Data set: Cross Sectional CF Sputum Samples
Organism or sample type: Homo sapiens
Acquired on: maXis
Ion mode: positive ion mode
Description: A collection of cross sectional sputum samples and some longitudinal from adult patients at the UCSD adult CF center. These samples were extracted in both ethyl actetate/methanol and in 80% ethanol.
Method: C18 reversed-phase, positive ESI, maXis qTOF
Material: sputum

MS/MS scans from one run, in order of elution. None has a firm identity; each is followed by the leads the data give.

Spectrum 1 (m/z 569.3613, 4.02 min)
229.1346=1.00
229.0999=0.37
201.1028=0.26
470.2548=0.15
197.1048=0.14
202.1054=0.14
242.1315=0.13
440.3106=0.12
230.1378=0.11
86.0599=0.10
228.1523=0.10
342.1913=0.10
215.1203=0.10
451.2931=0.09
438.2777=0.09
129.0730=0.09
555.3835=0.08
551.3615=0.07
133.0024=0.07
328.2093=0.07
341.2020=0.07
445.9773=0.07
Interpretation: Fragments with one fitting formula: 86.0599 C4H8NO+. No formula scored well. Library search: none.

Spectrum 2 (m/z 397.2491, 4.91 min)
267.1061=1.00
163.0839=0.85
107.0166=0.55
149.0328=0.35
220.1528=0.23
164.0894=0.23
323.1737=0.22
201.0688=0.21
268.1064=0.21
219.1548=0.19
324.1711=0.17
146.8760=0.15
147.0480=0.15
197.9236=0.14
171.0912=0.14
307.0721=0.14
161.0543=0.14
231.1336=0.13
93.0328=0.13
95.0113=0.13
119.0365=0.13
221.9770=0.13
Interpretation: Ion formula probably C24H33N2O3+. Much of the strong signal is not assigned to this ion.

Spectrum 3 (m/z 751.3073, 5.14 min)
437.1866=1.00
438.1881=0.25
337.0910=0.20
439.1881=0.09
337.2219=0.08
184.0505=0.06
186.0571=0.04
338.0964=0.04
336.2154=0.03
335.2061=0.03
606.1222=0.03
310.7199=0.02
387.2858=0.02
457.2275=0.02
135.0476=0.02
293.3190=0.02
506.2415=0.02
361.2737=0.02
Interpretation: Tentative formulas, best first: C40H51N2O8S2+ 0.21. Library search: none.

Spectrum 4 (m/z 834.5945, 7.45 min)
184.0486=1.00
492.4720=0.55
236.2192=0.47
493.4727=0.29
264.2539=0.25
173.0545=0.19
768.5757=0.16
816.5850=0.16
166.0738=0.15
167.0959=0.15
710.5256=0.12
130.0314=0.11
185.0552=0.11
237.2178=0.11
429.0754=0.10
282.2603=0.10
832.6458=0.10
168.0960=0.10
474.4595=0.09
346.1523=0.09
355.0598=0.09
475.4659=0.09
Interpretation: Neutral losses: H2O to 816.5850. Fragments with one fitting formula: 173.0545 C6H9N2O4+. No formula scored well. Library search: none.
